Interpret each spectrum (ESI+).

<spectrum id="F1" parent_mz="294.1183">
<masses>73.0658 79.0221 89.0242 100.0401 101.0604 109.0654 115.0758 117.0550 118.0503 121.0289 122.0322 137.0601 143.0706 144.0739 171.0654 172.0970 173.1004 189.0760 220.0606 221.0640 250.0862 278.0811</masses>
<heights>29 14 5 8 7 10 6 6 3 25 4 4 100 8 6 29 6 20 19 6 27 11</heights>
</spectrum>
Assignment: Best ion formula, uncertain: C11H20NO8+. A better scan would help confirm this. (p = 0.89). Observed at 194 s.
Peak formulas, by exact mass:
- 189.0760 C8H13O5+
- 172.0970 C8H14NO3+
- 171.0654 C8H11O4+
- 137.0601 C8H9O2+
- 121.0289 C7H5O2+
- 117.0550 C5H9O3+
- 115.0758 C6H11O2+
- 109.0654 C7H9O+
- 101.0604 C5H9O2+
- 89.0242 C3H5O3+
- 73.0658 C4H9O+

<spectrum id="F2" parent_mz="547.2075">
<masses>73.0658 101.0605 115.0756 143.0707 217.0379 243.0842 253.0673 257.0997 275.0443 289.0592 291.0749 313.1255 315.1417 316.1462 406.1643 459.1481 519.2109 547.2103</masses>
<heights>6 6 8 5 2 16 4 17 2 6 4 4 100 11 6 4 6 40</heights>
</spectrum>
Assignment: Low-mass fragments fit 101.0605 C5H9O2+, 73.0658 C4H9O+. Candidate ion formulas, none certain: C22H35N4O10S+ (100% of fragment height). Observed at 198 s.

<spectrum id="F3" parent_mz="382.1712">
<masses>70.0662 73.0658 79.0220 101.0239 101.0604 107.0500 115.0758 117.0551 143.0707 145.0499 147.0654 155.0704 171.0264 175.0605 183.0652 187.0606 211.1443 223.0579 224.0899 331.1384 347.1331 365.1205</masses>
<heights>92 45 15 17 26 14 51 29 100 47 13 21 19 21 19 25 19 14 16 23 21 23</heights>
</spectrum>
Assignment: Best ion formula, uncertain: C15H28NO10+. A better scan would help confirm this. (p = 0.61). Observed at 202 s.
Peak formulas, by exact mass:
- 347.1331 C15H23O9+
- 187.0606 C8H11O5+
- 183.0652 C9H11O4+
- 175.0605 C7H11O5+
- 155.0704 C8H11O3+
- 147.0654 C6H11O4+
- 145.0499 C6H9O4+
- 117.0551 C5H9O3+
- 115.0758 C6H11O2+
- 107.0500 C7H7O+
- 101.0604 C5H9O2+
- 101.0239 C4H5O3+
- 73.0658 C4H9O+

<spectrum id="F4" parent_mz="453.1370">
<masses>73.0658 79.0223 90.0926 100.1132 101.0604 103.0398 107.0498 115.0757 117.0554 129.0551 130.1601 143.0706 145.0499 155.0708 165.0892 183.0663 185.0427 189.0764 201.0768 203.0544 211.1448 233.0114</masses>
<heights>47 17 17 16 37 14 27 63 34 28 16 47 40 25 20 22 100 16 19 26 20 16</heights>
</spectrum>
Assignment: Low-mass fragments fit 130.1601 C8H20N+, 117.0554 C5H9O3+, 107.0498 C7H7O+, 103.0398 C4H7O3+, 101.0604 C5H9O2+, 100.1132 C6H14N+, 90.0926 C4H12NO+, 73.0658 C4H9O+. Observed at 203 s.

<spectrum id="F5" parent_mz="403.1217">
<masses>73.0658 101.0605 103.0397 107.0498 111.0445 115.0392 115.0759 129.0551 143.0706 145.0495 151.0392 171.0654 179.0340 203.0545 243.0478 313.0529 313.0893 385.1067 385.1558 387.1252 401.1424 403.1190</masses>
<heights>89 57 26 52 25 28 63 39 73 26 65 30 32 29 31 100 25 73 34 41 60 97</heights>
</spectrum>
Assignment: Low-mass fragments fit 115.0392 C5H7O3+, 107.0498 C7H7O+, 103.0397 C4H7O3+, 101.0605 C5H9O2+, 73.0658 C4H9O+. Observed at 200 s.

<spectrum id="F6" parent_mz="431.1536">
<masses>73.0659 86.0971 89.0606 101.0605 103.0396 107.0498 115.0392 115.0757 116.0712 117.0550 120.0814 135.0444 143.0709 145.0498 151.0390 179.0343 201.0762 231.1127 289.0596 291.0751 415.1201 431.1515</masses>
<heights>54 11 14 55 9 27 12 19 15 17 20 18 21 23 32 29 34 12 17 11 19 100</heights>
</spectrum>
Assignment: Losses from the precursor: C12H20O10 to 107.0498. Low-mass fragments fit 120.0814 C8H10N+, 117.0550 C5H9O3+, 116.0712 C5H10NO2+, 115.0392 C5H7O3+, 107.0498 C7H7O+, 103.0396 C4H7O3+, 101.0605 C5H9O2+, 89.0606 C4H9O2+, 86.0971 C5H12N+, 73.0659 C4H9O+. Observed at 202 s.

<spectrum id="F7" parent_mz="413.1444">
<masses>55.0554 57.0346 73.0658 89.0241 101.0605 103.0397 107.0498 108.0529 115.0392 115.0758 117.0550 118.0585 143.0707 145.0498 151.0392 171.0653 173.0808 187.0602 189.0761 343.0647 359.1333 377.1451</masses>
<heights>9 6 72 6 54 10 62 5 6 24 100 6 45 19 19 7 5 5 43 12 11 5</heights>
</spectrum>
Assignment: Candidate ion formulas, none certain: C19H25O10+ (93% of fragment height). The first would be C19H24O10 as [M+H]+. Under C19H25O10+: assigned ions: 359.1333 C16H23O9+, 189.0761 C8H13O5+, 187.0602 C8H11O5+, 173.0808 C8H13O4+, 171.0653 C8H11O4+, 151.0392 C8H7O3+, 145.0498 C6H9O4+, 117.0550 C5H9O3+, 115.0758 C6H11O2+, 115.0392 C5H7O3+, 107.0498 C7H7O+, 103.0397 C4H7O3+, 101.0605 C5H9O2+, 89.0241 C3H5O3+, 73.0658 C4H9O+, 57.0346 C3H5O+, 55.0554 C4H7+. Observed at 194 s.

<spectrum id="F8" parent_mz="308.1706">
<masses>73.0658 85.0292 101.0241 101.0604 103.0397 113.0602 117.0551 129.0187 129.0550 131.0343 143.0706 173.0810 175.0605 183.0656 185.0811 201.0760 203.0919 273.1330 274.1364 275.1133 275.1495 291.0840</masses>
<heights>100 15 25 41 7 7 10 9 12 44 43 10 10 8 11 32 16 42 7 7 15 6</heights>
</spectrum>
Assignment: Best ion formula, uncertain: C13H26NO7+. A better scan would help confirm this. (p = 0.74). Observed at 197 s.
Peak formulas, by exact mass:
- 273.1330 C13H21O6+
- 203.0919 C9H15O5+
- 175.0605 C7H11O5+
- 173.0810 C8H13O4+
- 131.0343 C5H7O4+
- 129.0550 C6H9O3+
- 129.0187 C5H5O4+
- 117.0551 C5H9O3+
- 113.0602 C6H9O2+
- 103.0397 C4H7O3+
- 101.0604 C5H9O2+
- 101.0241 C4H5O3+
- 85.0292 C4H5O2+
- 73.0658 C4H9O+

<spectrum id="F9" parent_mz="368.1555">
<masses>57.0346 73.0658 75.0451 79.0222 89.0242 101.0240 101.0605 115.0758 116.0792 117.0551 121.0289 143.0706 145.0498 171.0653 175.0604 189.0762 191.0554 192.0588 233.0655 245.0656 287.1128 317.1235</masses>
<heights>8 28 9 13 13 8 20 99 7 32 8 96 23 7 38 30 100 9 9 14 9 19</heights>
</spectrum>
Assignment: Low-mass fragments fit 117.0551 C5H9O3+, 101.0605 C5H9O2+, 101.0240 C4H5O3+, 89.0242 C3H5O3+, 75.0451 C3H7O2+, 73.0658 C4H9O+, 57.0346 C3H5O+. Observed at 199 s.

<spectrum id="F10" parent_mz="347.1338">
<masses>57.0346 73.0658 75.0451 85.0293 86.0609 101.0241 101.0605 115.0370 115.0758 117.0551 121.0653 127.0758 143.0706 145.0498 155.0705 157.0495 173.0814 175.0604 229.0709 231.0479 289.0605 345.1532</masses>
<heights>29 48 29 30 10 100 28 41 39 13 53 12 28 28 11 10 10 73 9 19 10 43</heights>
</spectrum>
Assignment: Best ion formula, uncertain: C15H23O9+. (p = 0.52). Observed at 197 s.
Peak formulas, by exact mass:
- 229.0709 C10H13O6+
- 175.0604 C7H11O5+
- 173.0814 C8H13O4+
- 157.0495 C7H9O4+
- 155.0705 C8H11O3+
- 145.0498 C6H9O4+
- 127.0758 C7H11O2+
- 121.0653 C8H9O+
- 117.0551 C5H9O3+
- 115.0758 C6H11O2+
- 101.0605 C5H9O2+
- 101.0241 C4H5O3+
- 85.0293 C4H5O2+
- 75.0451 C3H7O2+
- 73.0658 C4H9O+
- 57.0346 C3H5O+

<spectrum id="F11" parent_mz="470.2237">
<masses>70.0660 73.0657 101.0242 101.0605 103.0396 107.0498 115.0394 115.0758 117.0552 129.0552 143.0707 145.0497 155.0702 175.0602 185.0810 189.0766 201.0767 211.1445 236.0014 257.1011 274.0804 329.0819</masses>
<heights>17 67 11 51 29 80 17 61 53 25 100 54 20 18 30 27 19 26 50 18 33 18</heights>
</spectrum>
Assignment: Low-mass fragments fit 117.0552 C5H9O3+, 115.0394 C5H7O3+, 107.0498 C7H7O+, 103.0396 C4H7O3+, 101.0605 C5H9O2+, 101.0242 C4H5O3+, 73.0657 C4H9O+, 70.0660 C4H8N+. Observed at 203 s.

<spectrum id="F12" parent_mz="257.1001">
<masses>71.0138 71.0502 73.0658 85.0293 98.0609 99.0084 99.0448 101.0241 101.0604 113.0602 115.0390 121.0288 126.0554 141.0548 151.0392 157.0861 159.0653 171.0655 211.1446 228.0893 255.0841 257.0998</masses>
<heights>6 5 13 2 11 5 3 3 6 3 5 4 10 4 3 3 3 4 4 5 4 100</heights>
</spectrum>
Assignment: Low-mass fragments fit 115.0390 C5H7O3+, 101.0604 C5H9O2+, 101.0241 C4H5O3+, 99.0448 C5H7O2+, 98.0609 C5H8NO+, 85.0293 C4H5O2+, 73.0658 C4H9O+, 71.0502 C4H7O+, 71.0138 C3H3O2+. Observed at 202 s.

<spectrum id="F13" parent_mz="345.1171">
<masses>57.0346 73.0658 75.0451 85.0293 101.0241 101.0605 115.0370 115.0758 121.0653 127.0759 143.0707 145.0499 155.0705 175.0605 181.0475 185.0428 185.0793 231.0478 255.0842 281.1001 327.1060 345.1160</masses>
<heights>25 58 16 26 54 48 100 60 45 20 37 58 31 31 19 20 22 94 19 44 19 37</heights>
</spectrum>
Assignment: Low-mass fragments fit 101.0605 C5H9O2+, 101.0241 C4H5O3+, 85.0293 C4H5O2+, 75.0451 C3H7O2+, 73.0658 C4H9O+, 57.0346 C3H5O+. Observed at 199 s.

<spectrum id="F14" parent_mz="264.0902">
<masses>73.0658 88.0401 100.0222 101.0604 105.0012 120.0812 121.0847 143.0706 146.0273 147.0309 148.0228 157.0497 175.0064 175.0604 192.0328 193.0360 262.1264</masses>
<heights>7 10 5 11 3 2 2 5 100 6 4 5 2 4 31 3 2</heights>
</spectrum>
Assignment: Candidate ion formulas, none certain: C10H18NO5S+ (86% of fragment height). The first would be C10H17NO5S as [M+H]+. Under C10H18NO5S+: fragments: 192.0328 C6H10NO4S+, 157.0497 C7H9O4+, 146.0273 C5H8NO2S+, 101.0604 C5H9O2+, 100.0222 C4H6NS+, 88.0401 C3H6NO2+, 73.0658 C4H9O+. Observed at 196 s.

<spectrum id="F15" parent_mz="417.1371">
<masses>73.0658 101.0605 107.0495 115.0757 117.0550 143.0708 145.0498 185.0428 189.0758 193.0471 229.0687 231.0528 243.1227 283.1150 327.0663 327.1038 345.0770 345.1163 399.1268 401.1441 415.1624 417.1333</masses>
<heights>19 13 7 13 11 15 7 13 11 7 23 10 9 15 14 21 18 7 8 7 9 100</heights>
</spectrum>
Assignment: Losses from the precursor: H2O to 399.1268. Low-mass fragments fit 117.0550 C5H9O3+, 101.0605 C5H9O2+, 73.0658 C4H9O+. Observed at 198 s.

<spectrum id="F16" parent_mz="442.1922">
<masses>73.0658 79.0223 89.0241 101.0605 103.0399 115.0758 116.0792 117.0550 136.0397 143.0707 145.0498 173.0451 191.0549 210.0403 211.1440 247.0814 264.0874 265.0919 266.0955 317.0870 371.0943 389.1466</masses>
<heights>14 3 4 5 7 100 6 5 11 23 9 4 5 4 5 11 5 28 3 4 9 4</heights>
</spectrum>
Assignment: Low-mass fragments fit 103.0399 C4H7O3+, 101.0605 C5H9O2+, 73.0658 C4H9O+. Observed at 200 s.

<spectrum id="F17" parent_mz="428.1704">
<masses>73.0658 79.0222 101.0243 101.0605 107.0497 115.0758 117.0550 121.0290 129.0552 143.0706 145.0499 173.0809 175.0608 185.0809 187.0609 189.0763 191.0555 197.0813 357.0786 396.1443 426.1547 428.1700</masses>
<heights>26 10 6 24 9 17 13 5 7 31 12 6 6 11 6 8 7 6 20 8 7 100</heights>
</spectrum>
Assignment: Best ion formula, uncertain: C23H26NO7+. (p = 0.56). Observed at 196 s.
Peak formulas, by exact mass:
- 428.1700 C23H26NO7+ (precursor)
- 396.1443 C22H22NO6+
- 197.0813 C10H13O4+
- 191.0555 C7H11O6+
- 189.0763 C8H13O5+
- 187.0609 C8H11O5+
- 185.0809 C9H13O4+
- 175.0608 C7H11O5+
- 173.0809 C8H13O4+
- 145.0499 C6H9O4+
- 129.0552 C6H9O3+
- 121.0290 C7H5O2+
- 117.0550 C5H9O3+
- 115.0758 C6H11O2+
- 107.0497 C7H7O+
- 101.0605 C5H9O2+
- 101.0243 C4H5O3+
- 73.0658 C4H9O+

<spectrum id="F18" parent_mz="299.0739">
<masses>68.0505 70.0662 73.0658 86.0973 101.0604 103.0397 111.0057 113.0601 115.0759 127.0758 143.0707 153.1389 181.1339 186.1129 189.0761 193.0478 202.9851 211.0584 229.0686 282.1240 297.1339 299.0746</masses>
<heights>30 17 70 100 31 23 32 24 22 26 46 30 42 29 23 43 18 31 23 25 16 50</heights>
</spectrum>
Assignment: Low-mass fragments fit 103.0397 C4H7O3+, 101.0604 C5H9O2+, 86.0973 C5H12N+, 73.0658 C4H9O+, 70.0662 C4H8N+, 68.0505 C4H6N+. Observed at 203 s.

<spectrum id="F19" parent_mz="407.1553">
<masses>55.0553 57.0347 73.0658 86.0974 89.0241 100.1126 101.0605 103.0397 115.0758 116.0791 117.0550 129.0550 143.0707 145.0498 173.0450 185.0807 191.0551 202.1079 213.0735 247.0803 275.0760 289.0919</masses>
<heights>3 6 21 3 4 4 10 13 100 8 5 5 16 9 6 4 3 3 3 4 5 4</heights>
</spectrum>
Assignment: Low-mass fragments fit 103.0397 C4H7O3+, 101.0605 C5H9O2+, 73.0658 C4H9O+, 57.0347 C3H5O+. Candidate ion formulas, none certain: C18H23N4O7+ (95% of fragment height). Observed at 201 s.

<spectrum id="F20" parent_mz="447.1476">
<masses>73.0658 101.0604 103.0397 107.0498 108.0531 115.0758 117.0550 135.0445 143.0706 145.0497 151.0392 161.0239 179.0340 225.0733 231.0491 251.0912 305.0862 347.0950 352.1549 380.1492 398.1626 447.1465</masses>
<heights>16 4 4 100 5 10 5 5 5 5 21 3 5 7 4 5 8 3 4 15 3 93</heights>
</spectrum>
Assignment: Low-mass fragments fit 117.0550 C5H9O3+, 73.0658 C4H9O+. Observed at 198 s.

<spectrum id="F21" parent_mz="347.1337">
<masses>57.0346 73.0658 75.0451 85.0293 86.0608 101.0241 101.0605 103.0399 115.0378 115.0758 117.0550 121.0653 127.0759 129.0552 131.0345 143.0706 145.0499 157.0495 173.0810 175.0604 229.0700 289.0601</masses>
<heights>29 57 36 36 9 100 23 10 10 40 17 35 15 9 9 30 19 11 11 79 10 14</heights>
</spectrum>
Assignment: Best ion formula, uncertain: C15H23O9+. (p = 0.52). Observed at 197 s.
Peak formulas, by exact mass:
- 175.0604 C7H11O5+
- 173.0810 C8H13O4+
- 157.0495 C7H9O4+
- 145.0499 C6H9O4+
- 131.0345 C5H7O4+
- 129.0552 C6H9O3+
- 127.0759 C7H11O2+
- 121.0653 C8H9O+
- 117.0550 C5H9O3+
- 115.0758 C6H11O2+
- 103.0399 C4H7O3+
- 101.0605 C5H9O2+
- 101.0241 C4H5O3+
- 85.0293 C4H5O2+
- 75.0451 C3H7O2+
- 73.0658 C4H9O+
- 57.0346 C3H5O+

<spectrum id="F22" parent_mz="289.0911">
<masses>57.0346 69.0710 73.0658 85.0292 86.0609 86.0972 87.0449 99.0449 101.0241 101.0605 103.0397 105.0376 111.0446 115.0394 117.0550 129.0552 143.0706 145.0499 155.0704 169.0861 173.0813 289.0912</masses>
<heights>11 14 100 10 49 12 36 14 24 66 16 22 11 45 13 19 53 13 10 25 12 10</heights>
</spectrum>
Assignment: Low-mass fragments fit 117.0550 C5H9O3+, 115.0394 C5H7O3+, 103.0397 C4H7O3+, 101.0605 C5H9O2+, 101.0241 C4H5O3+, 99.0449 C5H7O2+, 87.0449 C4H7O2+, 86.0972 C5H12N+, 86.0609 C4H8NO+, 85.0292 C4H5O2+, 73.0658 C4H9O+, 69.0710 C5H9+, 57.0346 C3H5O+. Observed at 199 s.

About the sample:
Organism or sample type: Fusarium fujikuroi
Acquired on: Q Exactive
Material: culture extract
Medium: high-nitrogen ICI medium (60 mM NH4NO3)
Treatment: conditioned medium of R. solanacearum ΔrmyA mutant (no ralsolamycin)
Project: Fusarium
Keywords: Co-Culture 10% ICI 100% ICI
